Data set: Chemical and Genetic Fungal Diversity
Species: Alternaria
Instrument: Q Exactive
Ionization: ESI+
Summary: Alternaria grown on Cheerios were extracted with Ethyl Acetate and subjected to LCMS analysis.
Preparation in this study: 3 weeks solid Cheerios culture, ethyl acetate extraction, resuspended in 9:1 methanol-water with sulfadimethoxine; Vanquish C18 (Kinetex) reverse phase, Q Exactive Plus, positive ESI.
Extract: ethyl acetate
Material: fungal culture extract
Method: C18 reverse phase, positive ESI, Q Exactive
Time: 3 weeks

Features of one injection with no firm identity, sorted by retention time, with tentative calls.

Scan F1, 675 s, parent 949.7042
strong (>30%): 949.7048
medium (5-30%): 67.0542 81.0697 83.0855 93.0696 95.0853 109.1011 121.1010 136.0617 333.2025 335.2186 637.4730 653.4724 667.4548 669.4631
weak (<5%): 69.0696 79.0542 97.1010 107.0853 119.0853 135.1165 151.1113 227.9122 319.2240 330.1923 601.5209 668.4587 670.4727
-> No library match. Formula: undetermined. By mass alone: 151.1113 C10H15O+, 136.0617 C5H6N5+, 135.1165 C10H15+, 119.0853 C9H11+, 109.1011 C8H13+, 107.0853 C8H11+, 97.1010 C7H13+, 95.0853 C7H11+, 93.0696 C7H9+, 83.0855 C6H11+, 81.0697 C6H9+, 79.0542 C6H7+, 69.0696 C5H9+, 67.0542 C5H7+.

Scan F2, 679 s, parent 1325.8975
strong (>30%): 439.2012 [C26H32O4P+] 495.2638 551.3265 607.3884 663.4503
medium (5-30%): 327.0761 [C18H16O4P+] 383.1389 [C22H24O4P+] 440.2046 496.2672 552.3298 608.3919 664.4537
-> [2M+H]+ of C42H63O4P, probably Tris(2,4-di-tert-butylphenyl)phosphate, CC(C)(C)c1ccc(OP(=O)(Oc2ccc(C(C)(C)C)cc2C(C)(C)C)Oc2ccc(C(C)(C)C)cc2C(C)(C)C)c(C(C)(C)C)c1. Class: Organic phosphoric acids and derivatives. Another ion of the same compound would help confirm this.

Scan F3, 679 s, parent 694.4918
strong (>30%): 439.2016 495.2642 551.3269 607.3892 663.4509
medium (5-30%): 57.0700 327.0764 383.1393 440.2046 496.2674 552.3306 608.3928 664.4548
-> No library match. Formula: undetermined. Precursor loses CH5N to 663.4509. By mass alone: 57.0700 C4H9+.

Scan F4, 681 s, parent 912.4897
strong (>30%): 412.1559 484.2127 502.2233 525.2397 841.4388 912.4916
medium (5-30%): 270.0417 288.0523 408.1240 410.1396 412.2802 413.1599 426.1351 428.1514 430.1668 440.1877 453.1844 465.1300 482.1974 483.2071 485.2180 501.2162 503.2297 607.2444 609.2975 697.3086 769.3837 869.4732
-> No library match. Formula: undetermined.

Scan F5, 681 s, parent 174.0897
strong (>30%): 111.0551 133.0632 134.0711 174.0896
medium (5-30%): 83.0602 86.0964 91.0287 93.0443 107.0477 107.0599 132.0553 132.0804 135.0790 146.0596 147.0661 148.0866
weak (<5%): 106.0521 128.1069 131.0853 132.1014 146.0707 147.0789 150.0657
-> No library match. Formula: undetermined. By mass alone: 147.0661 C7H7N4+, 134.0711 C7H8N3+, 132.0804 C9H10N+, 132.0553 C7H6N3+, 107.0599 C6H7N2+, 86.0964 C5H12N+.

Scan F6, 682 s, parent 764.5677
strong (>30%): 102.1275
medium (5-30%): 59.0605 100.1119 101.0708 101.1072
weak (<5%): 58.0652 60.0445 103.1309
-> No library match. Formula: undetermined. By mass alone: 102.1275 C6H16N+, 101.1072 C5H13N2+, 101.0708 C4H9N2O+, 100.1119 C6H14N+, 59.0605 C2H7N2+.

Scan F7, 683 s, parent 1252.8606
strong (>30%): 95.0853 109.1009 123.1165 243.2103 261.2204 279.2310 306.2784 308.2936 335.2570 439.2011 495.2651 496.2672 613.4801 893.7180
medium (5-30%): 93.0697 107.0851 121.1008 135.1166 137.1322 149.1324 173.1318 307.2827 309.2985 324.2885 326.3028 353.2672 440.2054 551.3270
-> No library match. Formula: undetermined. By mass alone: 173.1318 C13H17+, 149.1324 C11H17+, 137.1322 C10H17+, 135.1166 C10H15+, 123.1165 C9H15+, 109.1009 C8H13+, 107.0851 C8H11+, 95.0853 C7H11+, 93.0697 C7H9+.

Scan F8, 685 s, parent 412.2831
strong (>30%): 182.1172 [C10H16NO2+] 214.1069 412.2833 [precursor]
medium (5-30%): 143.0853 [C11H11+] 170.1171 [C9H16NO2+] 196.0963 [C10H14NO3+] 196.1329 [C11H18NO2+] 213.1633 [C16H21+] 215.1104 217.1945 [C16H25+] 224.1639 [C13H22NO2+] 225.1634 [C17H21+] 231.1737 [C16H23O+] 384.2887 [C25H38NO2+ (loss of CO)] 394.2729 [C26H36NO2+ (loss of H2O)]
weak (<5%): 95.0853 [C7H11+] 97.0646 [C6H9O+] 109.1010 [C8H13+] 119.0853 [C9H11+] 140.0340 [C6H6NO3+] 161.1321 183.1204 201.1632 [C15H21+] 243.1734 355.2131 395.2760
-> Composition C26H38NO3+; not identified further. Class: Prenol lipids.
